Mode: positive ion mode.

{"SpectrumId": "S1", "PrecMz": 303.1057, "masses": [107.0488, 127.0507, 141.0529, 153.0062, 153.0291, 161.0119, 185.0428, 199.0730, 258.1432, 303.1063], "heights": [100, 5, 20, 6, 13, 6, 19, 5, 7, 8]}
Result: Losses from the precursor: C6H10O5 to 141.0529. Fragments with one fitting formula: 153.0291 C6H5N2O3+, 127.0507 C5H7N2O2+. Tentative formulas, best first: C11H20NaO8+ (54% of fragment height). RT 0.5 min.

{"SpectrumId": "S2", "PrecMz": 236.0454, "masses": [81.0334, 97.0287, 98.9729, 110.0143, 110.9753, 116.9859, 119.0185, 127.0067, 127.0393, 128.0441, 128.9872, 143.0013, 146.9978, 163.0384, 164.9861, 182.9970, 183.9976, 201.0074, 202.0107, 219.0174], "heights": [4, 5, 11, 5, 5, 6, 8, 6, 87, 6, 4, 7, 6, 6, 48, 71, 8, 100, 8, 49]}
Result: Losses from the precursor: H2O + NH3 to 201.0074. Fragments with one fitting formula: 127.0393 C6H7O3+. RT 2.9 min.

{"SpectrumId": "S3", "PrecMz": 675.1909, "masses": [185.0435, 265.0853, 283.1028, 284.1050, 293.0800, 351.0878, 511.1101, 513.1365, 514.1403, 515.1411, 529.1050, 673.1655, 675.1933], "heights": [2, 2, 2, 3, 2, 2, 2, 100, 27, 4, 4, 2, 28], "assignment": ["", "", "", "", "", "", "", "C24H26NaO11+", "", "", "", "", "precursor"]}
Result: Likely formula C30H36O16 ([M+Na]+, ion C30H36NaO16+). RT 3.0 min.

{"SpectrumId": "S4", "PrecMz": 395.0945, "masses": [98.9778, 105.0329, 106.0370, 131.0017, 132.1040, 149.0110, 160.9907, 162.9986, 164.0449, 168.9791, 179.0020, 179.0694, 186.9914, 191.0265, 197.0119, 198.0117, 199.0228, 215.0268, 219.0192, 219.0628, 220.0657, 224.0407, 237.0278, 253.0375, 261.0399, 261.0732, 271.0472, 279.0393, 307.0338, 323.0442, 324.0475, 325.0486, 395.0958], "heights": [2, 23, 3, 3, 1, 3, 1, 2, 2, 3, 4, 4, 2, 2, 5, 2, 2, 4, 3, 19, 3, 2, 2, 3, 1, 8, 5, 2, 2, 3, 2, 2, 100], "assignment": ["", "C7H5O+", "", "", "", "", "", "", "", "", "", "", "", "", "", "", "", "", "", "C10H12NaO4+", "", "", "", "", "C13H9O6+", "C12H14NaO5+", "", "", "", "", "", "", "precursor"]}
Result: [M+Na]+ of C16H20O10; probably O=C(OCC(O)COC1OC(C(=O)O)C(O)C(O)C1O)c1ccccc1 or a near isomer. Class: Organooxygen compounds. RT 3.1 min.
Possible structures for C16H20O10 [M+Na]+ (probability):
- O=C(OCC(O)COC1OC(C(=O)O)C(O)C(O)C1O)c1ccccc1: 0.39
- O=C(OCC(CO)OC1OC(C(=O)O)C(O)C(O)C1O)c1ccccc1 (in silico): 0.05
- other: 0.56

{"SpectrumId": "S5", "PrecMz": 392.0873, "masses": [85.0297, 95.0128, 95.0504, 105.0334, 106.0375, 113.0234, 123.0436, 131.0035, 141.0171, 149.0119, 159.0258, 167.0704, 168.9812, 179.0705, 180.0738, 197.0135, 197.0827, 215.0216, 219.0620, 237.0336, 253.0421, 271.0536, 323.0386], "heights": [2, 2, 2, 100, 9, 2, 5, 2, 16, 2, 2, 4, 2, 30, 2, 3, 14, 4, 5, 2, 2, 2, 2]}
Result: No confident match or formula. RT 3.1 min.

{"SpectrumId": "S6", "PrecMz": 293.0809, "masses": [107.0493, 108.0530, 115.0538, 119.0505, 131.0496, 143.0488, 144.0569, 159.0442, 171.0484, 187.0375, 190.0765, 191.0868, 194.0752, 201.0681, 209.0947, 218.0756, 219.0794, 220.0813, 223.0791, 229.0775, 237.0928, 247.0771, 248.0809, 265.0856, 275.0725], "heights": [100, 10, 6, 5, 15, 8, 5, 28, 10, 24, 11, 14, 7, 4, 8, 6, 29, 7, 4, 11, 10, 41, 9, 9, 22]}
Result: Composition C18H13O4+; not identified further. This ion alone may not settle the call. RT 3.8 min.

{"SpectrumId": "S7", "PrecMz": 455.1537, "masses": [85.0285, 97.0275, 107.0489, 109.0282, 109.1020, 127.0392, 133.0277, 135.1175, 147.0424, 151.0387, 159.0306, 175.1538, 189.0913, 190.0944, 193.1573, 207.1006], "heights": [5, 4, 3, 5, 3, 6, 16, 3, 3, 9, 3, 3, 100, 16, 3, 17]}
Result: Fragments with one fitting formula: 127.0392 C6H7O3+. RT 3.9 min.

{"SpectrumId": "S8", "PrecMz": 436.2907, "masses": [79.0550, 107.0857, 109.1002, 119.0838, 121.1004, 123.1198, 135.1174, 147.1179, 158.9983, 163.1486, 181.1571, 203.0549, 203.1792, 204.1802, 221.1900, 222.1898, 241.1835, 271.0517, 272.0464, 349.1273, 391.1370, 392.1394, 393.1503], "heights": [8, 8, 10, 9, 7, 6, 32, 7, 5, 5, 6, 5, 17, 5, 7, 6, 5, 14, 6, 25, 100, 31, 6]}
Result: Fragments with one fitting formula: 163.1486 C12H19+, 135.1174 C10H15+, 107.0857 C8H11+, 79.0550 C6H7+. RT 4.1 min.

{"SpectrumId": "S9", "PrecMz": 527.2471, "masses": [245.0659, 261.1846, 279.1967, 289.0533, 423.2399, 441.2464, 465.2443, 466.2492, 481.2385, 483.2556, 484.2621, 509.2376, 510.2391, 527.2460], "heights": [10, 8, 17, 41, 13, 24, 22, 5, 5, 64, 22, 53, 14, 100], "assignment": ["C10H13O7+", "C17H25O2+", "C17H27O3+", "C9H14NaO9+", "C23H35O7+", "C21H38NaO8+ loss of C3H2O3", "", "", "", "C23H40NaO9+ loss of CO2", "", "C24H38NaO10+ loss of H2O", "", "precursor"]}
Result: Likely formula C24H40O11 ([M+Na]+, ion C24H40NaO11+). RT 4.2 min.

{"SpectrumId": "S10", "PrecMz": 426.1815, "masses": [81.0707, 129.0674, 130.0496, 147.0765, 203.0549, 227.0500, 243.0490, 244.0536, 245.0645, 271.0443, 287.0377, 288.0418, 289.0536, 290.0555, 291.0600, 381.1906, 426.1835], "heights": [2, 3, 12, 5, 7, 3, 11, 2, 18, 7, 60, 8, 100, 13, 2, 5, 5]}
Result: Likely formula C19H30O9 ([M+Na]+, ion C19H30NaO9+). The selected precursor is its M+1 isotope peak. RT 4.6 min.

{"SpectrumId": "S11", "PrecMz": 512.2485, "masses": [81.0333, 85.0289, 87.0075, 97.0292, 99.0437, 105.0183, 109.0286, 123.0438, 124.0479, 127.0393, 128.0425, 129.0192, 137.0599, 145.0494, 147.0305, 149.0585, 159.0300, 160.0313, 161.0603, 163.0760, 165.0549, 173.0594, 175.0748, 177.0412, 177.0919, 189.0434, 201.0077, 205.0871, 219.0193, 231.0514, 237.0282, 248.0774, 255.0418, 447.1674, 473.2174, 489.1829], "heights": [11, 25, 17, 21, 12, 22, 45, 89, 8, 100, 6, 15, 14, 52, 20, 11, 79, 7, 15, 31, 22, 6, 9, 7, 20, 12, 8, 8, 14, 34, 19, 8, 6, 14, 13, 8], "assignment": ["C5H5O+", "C4H5O2+", "C3H3O3+", "C5H5O2+", "C5H7O2+", "C3H5O4+", "C6H5O2+", "C7H7O2+", "", "C6H7O3+", "", "C5H5O4+", "C8H9O2+", "C6H9O4+", "", "", "C6H7O5+", "", "C10H9O2+", "C10H11O2+", "C9H9O3+", "C11H9O2+", "C11H11O2+", "", "C11H13O2+", "", "", "C12H13O3+", "", "", "", "C9H14NO7+", "", "", "", ""]}
Result: Likely formula C25H34O10 ([M+NH4]+, ion C25H38NO10+). RT 5.1 min.

{"SpectrumId": "S12", "PrecMz": 495.2233, "masses": [85.0288, 123.0444, 129.0182, 137.0590, 147.0438, 149.0585, 159.0304, 161.0618, 163.0769, 165.0551, 173.0593, 177.0905, 187.0739, 189.0546, 190.0573, 201.0918, 203.0723, 205.0846, 213.0528, 219.1027, 231.0656, 232.0685, 243.1017, 245.0794, 249.0751, 271.1702, 283.1692, 289.1809, 309.1865, 313.1805, 314.1815, 335.0757, 336.0793, 337.1808, 338.1821, 355.1910], "heights": [14, 11, 25, 12, 86, 16, 10, 19, 18, 96, 12, 30, 13, 100, 12, 17, 16, 16, 12, 14, 76, 14, 18, 10, 21, 49, 27, 16, 17, 49, 16, 31, 14, 43, 13, 34], "assignment": ["C4H5O2+", "C7H7O2+", "C5H5O4+", "C8H9O2+", "C9H7O2+", "", "", "", "", "C9H9O3+", "C11H9O2+", "C11H13O2+", "", "C11H9O3+", "", "C13H13O2+", "", "", "", "C13H15O3+", "C13H11O4+", "", "C15H15O3+", "", "C13H13O5+", "C18H23O2+", "C19H23O2+", "C18H25O3+", "C21H25O2+", "C20H25O3+", "", "C16H15O8+", "", "C22H25O3+", "", "C22H27O4+"]}
Result: Tentative composition C25H35O10+. RT 5.1 min.

{"SpectrumId": "S13", "PrecMz": 691.4200, "masses": [184.0738, 257.1521, 357.2047, 358.2081, 359.2070, 575.5034], "heights": [3, 12, 100, 16, 2, 3], "assignment": ["", "C15H22NaO2+", "C20H30NaO4+", "", "", ""]}
Result: Tentative composition C40H60NaO8+. RT 6.7 min.

{"SpectrumId": "S14", "PrecMz": 413.1578, "masses": [83.0493, 84.0519, 133.0659, 161.0577, 191.0702, 209.0794, 291.1241, 313.1047, 314.1076], "heights": [100, 8, 17, 6, 25, 10, 10, 10, 5], "assignment": ["C5H7O+", "", "C9H9O+", "C8H10NaO2+", "C11H11O3+", "C9H14NaO4+", "C16H19O5+", "C16H18NaO5+", ""]}
Result: Tentatively CC=C(C)C(=O)OC(C)C(OC(=O)C(C)=CC)c1cc(OC)c2c(c1)OCO2 (C21H26O7, [M+Na]+). Class: Benzodioxoles. RT 7.2 min.
Possible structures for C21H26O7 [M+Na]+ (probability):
- CC=C(C)C(=O)OC(C)C(OC(=O)C(C)=CC)c1cc(OC)c2c(c1)OCO2: 0.52
- other: 0.48

{"SpectrumId": "S15", "PrecMz": 859.5356, "masses": [105.0704, 119.0862, 123.0415, 124.0450, 141.0517, 161.1325, 162.1360, 201.1645, 241.1563, 242.1604, 259.1682, 283.0194, 283.1673, 284.0221, 284.1710, 285.1750, 301.1785, 341.2092, 342.2122, 343.2145, 359.2202, 441.2611, 442.2655, 443.2673, 575.5013, 576.5049, 601.5162, 857.5158], "heights": [2, 2, 25, 2, 2, 9, 1, 1, 17, 3, 1, 15, 66, 1, 12, 1, 3, 56, 12, 2, 1, 100, 30, 5, 2, 1, 2, 5], "assignment": ["", "", "C5H8NaO2+", "", "", "C12H17+", "", "", "C15H22NaO+", "", "", "", "C17H24NaO2+", "", "", "", "", "C20H30NaO3+", "", "", "", "C25H38NaO5+", "", "", "", "", "", ""]}
Result: Tentative composition C50H76NaO10+. Class: Prenol lipids. RT 7.6 min.

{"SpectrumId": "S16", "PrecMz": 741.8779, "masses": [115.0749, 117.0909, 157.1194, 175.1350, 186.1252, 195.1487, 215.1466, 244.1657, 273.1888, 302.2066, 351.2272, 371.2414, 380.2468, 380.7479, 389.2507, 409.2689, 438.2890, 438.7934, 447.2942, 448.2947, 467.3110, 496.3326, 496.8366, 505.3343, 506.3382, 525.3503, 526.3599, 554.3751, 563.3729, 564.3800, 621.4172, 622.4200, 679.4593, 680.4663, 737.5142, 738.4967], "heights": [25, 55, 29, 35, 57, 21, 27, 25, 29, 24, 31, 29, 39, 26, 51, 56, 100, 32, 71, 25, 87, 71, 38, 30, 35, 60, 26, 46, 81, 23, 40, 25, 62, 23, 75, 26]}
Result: Fragments with one fitting formula: 117.0909 C6H13O2+. RT 10.3 min.

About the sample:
Source given for the study: food metagenome
Mass spectrometer: maXis
Preparation in this study: Foods extracted in ethanol; C18 reversed-phase UHPLC on a Bruker maXis Impact, positive polarity LC-MS/MS.
Material: food
Dose: 10x dilution
Method: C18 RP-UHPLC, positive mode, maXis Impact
Extract: ethanol
Study: FOOD Project - Plate 1
